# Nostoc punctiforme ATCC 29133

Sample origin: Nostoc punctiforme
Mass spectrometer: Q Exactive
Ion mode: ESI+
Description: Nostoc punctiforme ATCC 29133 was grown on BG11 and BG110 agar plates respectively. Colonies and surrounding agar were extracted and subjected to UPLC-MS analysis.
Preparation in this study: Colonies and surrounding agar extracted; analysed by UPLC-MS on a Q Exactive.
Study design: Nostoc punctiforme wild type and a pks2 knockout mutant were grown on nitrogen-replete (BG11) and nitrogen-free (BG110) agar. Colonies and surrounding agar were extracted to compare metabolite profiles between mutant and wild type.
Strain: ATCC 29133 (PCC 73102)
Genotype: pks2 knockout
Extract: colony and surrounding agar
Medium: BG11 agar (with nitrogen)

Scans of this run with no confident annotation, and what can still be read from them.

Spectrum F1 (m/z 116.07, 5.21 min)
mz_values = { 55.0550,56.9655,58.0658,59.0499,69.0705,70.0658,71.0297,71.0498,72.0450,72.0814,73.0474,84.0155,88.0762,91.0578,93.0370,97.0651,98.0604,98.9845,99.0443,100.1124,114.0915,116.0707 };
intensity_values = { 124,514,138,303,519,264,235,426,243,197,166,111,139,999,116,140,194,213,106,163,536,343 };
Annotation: Fragments with one fitting formula: 99.0443 C5H7O2+, 98.0604 C5H8NO+, 88.0762 C4H10NO+, 72.0814 C4H10N+, 72.0450 C3H6NO+, 71.0498 C4H7O+, 70.0658 C4H8N+, 69.0705 C5H9+. Possible markers: 70.0658 (proline immonium).

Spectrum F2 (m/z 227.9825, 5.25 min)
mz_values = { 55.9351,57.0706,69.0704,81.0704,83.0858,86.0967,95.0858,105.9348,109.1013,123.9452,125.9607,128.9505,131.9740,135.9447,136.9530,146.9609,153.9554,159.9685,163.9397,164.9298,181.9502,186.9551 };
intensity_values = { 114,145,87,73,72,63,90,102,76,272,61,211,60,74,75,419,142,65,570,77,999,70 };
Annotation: Reads as inorganic or metal-containing ion.

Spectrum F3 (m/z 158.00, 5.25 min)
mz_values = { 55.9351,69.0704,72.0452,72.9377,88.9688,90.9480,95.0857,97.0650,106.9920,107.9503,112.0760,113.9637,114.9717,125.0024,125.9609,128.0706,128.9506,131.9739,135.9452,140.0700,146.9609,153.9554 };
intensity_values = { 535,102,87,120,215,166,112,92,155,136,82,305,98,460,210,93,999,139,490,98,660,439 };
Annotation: Reads as inorganic or metal-containing ion.

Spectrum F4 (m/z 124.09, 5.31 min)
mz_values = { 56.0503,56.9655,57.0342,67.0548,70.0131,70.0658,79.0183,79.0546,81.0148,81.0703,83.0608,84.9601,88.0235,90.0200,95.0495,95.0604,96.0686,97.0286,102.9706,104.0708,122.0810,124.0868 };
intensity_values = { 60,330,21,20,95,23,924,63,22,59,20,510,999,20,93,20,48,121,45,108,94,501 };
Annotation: Fragments with one fitting formula: 95.0495 C6H7O+, 81.0703 C6H9+, 79.0546 C6H7+.

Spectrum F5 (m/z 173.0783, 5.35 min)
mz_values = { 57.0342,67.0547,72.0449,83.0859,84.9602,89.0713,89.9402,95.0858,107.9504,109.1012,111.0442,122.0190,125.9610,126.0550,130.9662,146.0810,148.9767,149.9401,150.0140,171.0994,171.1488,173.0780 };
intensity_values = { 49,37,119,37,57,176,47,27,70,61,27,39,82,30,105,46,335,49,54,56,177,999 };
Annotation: Fragments with one fitting formula: 126.0550 C6H8NO2+.

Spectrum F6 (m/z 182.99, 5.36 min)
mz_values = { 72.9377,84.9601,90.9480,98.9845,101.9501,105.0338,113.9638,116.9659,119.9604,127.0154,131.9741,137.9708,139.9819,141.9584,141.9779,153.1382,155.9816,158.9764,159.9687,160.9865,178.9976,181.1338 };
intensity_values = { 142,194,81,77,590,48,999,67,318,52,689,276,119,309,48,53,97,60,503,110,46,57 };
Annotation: Reads as inorganic or metal-containing ion.

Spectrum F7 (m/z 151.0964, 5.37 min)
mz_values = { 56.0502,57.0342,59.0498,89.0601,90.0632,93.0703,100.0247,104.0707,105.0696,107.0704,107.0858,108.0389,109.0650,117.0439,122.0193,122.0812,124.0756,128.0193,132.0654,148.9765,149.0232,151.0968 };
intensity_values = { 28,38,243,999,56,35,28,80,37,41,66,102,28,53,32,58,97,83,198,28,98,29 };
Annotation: Fragments with one fitting formula: 122.0812 C4H12NO3+, 104.0707 C4H10NO2+, 89.0601 C4H9O2+. Possible markers: 89.0601 (polyethylene glycol unit).

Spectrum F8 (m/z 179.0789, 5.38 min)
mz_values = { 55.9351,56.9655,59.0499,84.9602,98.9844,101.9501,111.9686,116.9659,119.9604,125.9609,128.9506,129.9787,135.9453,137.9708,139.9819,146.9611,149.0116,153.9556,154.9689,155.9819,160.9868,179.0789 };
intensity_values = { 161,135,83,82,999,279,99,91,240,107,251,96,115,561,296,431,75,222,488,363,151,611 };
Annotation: Unassigned.

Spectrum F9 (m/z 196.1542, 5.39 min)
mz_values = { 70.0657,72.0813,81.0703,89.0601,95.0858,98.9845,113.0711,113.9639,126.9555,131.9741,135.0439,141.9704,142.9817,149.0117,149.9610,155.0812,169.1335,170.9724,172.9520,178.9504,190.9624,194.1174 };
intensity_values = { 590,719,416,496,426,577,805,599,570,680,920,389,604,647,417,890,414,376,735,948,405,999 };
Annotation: Not annotated.

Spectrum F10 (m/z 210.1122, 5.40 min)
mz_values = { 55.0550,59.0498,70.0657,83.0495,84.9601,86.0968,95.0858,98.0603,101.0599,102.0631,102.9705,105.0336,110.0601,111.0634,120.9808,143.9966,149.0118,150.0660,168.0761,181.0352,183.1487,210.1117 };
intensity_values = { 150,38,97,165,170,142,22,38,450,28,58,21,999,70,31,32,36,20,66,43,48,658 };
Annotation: Fragments with one fitting formula: 110.0601 C6H8NO+, 101.0599 C5H9O2+, 86.0968 C5H12N+, 83.0495 C5H7O+, 70.0657 C4H8N+.

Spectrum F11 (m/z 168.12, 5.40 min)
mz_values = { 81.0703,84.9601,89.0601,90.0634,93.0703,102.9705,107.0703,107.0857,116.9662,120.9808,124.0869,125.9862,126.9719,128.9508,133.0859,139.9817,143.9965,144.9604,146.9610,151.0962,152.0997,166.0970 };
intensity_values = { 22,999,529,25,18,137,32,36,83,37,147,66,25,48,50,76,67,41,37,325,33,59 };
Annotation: No annotation.

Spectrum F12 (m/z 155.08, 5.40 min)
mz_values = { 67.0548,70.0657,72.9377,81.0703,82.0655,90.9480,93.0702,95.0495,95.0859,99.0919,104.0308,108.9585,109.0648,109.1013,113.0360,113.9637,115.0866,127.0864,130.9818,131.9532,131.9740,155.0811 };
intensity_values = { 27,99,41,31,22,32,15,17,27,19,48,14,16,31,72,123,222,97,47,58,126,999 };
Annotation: Fragments with one fitting formula: 127.0864 C6H11N2O+, 115.0866 C5H11N2O+, 109.0648 C7H9O+, 99.0919 C5H11N2+, 95.0495 C6H7O+, 82.0655 C5H8N+, 81.0703 C6H9+, 70.0657 C4H8N+. Possible markers: 70.0657 (proline immonium).

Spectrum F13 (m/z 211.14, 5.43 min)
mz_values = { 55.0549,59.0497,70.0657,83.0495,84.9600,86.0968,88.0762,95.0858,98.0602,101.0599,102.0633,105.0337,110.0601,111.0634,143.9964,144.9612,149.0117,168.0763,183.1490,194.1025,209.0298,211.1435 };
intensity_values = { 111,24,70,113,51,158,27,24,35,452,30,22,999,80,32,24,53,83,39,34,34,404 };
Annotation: Fragments with one fitting formula: 101.0599 C5H9O2+.

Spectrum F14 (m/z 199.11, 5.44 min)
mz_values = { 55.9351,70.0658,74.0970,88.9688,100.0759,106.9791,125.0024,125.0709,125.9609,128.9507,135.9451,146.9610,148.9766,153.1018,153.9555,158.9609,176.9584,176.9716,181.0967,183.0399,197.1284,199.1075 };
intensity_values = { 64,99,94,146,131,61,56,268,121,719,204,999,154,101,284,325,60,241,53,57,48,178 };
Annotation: Fragments with one fitting formula: 74.0970 C4H12N+, 70.0658 C4H8N+.

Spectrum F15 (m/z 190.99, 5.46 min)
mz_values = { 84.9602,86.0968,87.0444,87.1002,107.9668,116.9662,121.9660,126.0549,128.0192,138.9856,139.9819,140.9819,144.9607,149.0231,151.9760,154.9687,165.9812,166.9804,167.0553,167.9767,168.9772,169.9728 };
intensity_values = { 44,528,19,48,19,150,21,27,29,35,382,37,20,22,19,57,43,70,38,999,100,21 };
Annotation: Reads as inorganic or metal-containing ion.
